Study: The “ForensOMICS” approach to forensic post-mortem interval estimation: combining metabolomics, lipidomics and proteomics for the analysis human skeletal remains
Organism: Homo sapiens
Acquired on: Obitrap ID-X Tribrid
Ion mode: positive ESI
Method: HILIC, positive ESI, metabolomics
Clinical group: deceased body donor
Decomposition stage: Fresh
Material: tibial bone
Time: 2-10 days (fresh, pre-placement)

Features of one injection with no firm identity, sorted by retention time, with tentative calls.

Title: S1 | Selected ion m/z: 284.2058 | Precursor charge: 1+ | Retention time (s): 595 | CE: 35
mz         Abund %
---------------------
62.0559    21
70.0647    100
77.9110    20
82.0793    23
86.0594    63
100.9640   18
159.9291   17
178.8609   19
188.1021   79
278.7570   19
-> No annotation.

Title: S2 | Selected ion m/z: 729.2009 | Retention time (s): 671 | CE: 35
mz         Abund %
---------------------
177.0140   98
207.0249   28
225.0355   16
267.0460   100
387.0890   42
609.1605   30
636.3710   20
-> Unassigned.

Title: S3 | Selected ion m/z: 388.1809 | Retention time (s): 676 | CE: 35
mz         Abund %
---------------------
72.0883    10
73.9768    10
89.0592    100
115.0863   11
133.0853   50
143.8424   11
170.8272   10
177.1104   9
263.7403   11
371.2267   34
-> Unassigned. The spectrum may be mixed.

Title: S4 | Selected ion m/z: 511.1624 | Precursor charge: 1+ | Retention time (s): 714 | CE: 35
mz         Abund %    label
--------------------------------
89.1005    4
90.8854    5
124.1498   5
127.0098   4
130.1116   5
347.0953   5
365.1045   41         C12H22NaO11+ (C6H10O4 lost)
435.4324   4
511.1612   100        precursor
-> Composition C18H32NaO15+; not identified further. Class: Organooxygen compounds. This scan alone may not settle the call. Estimated probability 0.91.
Candidates for C18H32O15 [M+Na]+, with the chance of each: 0.07 CC1OC(OC2C(CO)OC(OCC3OC(O)C(O)C(O)C3O)C(O)C2O)C(O)C(O)C1O | 0.03 beta-Fucp-(1->4)-[beta-Glcp-(1->3)]-Galp, CC1OC(OC2C(CO)OC(O)C(O)C2OC2OC(CO)C(O)C(O)C2O)C(O)C(O)C1O | 0.03 Glycan 3-Fucosyllactose, CC1OC(OC2C(O)C(O)OC(CO)C2OC2OC(CO)C(O)C(O)C2O)C(O)C(O)C1O | 0.03 CC1OC(OC2C(O)C(CO)OC(O)C2OC2OC(CO)C(O)C(O)C2O)C(O)C(O)C1O | 0.03 alpha-Fucp-(1->3)-Galp-(1->6)-Galp, CC1OC(OC2C(O)C(CO)OC(OCC3OC(O)C(O)C(O)C3O)C2O)C(O)C(O)C1O | 0.81 not listed

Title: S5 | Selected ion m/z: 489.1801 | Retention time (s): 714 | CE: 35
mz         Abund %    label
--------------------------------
75.0437    77         C3H7O2+
85.0279    70         C4H5O2+
120.8475   41
127.0382   78         C6H7O3+
145.0491   100        C6H9O4+
148.9435   42
163.0588   66         C6H11O5+
203.9583   37
204.0096   43
222.0192   43
257.7670   43
279.9019   46
381.3135   41
-> Tentative composition C18H33O15+. Estimated probability 0.80.

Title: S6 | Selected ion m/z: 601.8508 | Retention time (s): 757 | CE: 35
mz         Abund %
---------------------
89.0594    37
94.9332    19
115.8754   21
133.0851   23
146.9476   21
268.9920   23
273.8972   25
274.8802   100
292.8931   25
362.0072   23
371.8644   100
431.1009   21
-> Reads as inorganic or metal-containing ion. Estimated probability 0.80. The spectrum may be mixed.
